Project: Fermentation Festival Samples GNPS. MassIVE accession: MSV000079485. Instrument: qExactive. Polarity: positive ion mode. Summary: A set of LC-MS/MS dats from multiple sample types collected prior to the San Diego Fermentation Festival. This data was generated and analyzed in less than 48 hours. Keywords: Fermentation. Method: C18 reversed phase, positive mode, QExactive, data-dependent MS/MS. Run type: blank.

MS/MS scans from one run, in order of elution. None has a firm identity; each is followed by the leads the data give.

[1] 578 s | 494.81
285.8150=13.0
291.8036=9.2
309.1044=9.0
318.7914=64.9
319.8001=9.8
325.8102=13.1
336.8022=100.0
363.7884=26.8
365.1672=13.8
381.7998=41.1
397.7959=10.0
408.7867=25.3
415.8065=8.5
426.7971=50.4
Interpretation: Reads as inorganic or metal-containing ion.

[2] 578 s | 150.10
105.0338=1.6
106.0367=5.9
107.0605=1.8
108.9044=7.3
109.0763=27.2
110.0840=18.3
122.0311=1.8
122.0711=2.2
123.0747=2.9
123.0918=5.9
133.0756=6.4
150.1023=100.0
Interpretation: No formula scored well. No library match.

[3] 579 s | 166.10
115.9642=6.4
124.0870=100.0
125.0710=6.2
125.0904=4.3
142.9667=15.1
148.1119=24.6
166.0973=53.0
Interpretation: No formula scored well. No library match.

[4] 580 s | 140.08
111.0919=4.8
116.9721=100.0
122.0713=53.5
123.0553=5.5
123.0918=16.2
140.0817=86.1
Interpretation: Low-mass fragments fit 123.0553 C6H7N2O+. No formula scored well. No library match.

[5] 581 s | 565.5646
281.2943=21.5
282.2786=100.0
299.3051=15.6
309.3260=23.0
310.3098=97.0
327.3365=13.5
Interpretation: No formula scored well. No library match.

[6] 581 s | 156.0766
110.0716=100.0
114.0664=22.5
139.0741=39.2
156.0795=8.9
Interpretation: No formula scored well. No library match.

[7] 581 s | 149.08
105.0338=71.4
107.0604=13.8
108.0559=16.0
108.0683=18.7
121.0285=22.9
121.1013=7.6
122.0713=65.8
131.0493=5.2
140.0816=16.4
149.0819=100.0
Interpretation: No formula scored well. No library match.

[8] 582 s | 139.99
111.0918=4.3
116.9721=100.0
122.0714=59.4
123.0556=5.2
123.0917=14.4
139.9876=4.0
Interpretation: No formula scored well. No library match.

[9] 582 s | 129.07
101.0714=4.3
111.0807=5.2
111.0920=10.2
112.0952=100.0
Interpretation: No formula scored well. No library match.

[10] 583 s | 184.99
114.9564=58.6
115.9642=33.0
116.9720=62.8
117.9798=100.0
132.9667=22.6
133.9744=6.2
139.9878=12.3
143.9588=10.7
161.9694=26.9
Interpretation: Reads as inorganic or metal-containing ion.

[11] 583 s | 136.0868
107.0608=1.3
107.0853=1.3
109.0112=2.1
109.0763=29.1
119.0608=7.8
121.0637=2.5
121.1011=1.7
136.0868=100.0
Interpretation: Low-mass fragments fit 119.0608 C7H7N2+, 109.0763 C6H9N2+. No formula scored well. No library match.

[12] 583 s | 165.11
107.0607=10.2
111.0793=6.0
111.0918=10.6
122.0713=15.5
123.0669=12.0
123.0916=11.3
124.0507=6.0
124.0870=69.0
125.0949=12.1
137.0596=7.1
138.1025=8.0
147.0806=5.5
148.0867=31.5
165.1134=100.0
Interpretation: Low-mass fragments fit 111.0918 C6H11N2+. No formula scored well. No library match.

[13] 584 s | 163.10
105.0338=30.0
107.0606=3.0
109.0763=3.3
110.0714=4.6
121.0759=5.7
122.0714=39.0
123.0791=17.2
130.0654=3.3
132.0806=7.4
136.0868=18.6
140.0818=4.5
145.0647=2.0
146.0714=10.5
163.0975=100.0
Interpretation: Low-mass fragments fit 132.0806 C9H10N+, 109.0763 C6H9N2+, 107.0606 C6H7N2+. No formula scored well. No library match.

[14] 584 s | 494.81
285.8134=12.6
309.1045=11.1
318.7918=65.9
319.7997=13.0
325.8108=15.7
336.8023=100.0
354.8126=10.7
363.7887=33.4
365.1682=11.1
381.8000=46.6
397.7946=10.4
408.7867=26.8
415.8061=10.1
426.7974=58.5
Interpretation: Reads as inorganic or metal-containing ion.

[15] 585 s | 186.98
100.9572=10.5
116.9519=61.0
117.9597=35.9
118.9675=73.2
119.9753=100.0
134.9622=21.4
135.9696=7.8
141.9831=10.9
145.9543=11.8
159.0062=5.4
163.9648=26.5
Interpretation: Reads as inorganic or metal-containing ion.

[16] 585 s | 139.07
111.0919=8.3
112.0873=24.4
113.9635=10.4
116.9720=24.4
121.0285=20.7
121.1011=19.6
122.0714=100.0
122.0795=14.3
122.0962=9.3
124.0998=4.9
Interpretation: No formula scored well. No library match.

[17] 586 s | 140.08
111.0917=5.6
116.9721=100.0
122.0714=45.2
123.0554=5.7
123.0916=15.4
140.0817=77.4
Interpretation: Low-mass fragments fit 123.0554 C6H7N2O+. No formula scored well. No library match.

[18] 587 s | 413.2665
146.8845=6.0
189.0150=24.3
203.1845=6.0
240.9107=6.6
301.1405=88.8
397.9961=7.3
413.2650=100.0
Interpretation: No formula scored well. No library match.

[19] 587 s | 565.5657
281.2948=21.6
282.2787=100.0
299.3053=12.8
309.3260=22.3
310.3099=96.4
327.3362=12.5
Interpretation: No formula scored well. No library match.

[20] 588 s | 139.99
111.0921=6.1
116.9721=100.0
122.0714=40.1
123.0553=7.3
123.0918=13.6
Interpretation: No formula scored well. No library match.

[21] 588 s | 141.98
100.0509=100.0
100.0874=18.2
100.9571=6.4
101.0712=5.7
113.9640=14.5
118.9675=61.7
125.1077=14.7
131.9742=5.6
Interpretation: No formula scored well. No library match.

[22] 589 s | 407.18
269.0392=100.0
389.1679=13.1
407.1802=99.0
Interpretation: No formula scored well. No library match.

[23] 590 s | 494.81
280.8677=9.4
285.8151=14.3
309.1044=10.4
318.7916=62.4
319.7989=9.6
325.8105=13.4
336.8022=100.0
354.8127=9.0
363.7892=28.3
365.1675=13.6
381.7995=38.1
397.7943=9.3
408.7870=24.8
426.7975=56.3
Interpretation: Reads as inorganic or metal-containing ion.

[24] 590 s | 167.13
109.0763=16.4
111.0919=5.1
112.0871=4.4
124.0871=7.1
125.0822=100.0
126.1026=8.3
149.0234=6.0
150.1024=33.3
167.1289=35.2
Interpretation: Low-mass fragments fit 150.1024 C8H12N3+, 111.0919 C6H11N2+, 109.0763 C6H9N2+. No formula scored well. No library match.

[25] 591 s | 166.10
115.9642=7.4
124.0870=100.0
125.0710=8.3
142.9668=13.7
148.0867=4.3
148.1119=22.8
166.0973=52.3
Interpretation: No formula scored well. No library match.

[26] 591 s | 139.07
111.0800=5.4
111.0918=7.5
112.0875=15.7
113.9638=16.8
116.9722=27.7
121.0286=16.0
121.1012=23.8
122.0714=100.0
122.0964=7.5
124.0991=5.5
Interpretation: No formula scored well. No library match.

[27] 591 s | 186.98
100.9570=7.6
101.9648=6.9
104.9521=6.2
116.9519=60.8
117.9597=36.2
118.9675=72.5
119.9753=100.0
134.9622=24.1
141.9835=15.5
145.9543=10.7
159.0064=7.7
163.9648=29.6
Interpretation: Reads as inorganic or metal-containing ion.

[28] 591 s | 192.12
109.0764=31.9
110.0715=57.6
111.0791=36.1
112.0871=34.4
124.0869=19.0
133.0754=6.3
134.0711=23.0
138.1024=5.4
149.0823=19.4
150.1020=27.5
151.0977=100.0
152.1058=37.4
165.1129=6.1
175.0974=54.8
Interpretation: Low-mass fragments fit 138.1024 C7H12N3+, 124.0869 C6H10N3+. No formula scored well. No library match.

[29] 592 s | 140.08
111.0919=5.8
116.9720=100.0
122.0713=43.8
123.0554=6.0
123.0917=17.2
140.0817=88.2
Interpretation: Low-mass fragments fit 123.0554 C6H7N2O+. No formula scored well. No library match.
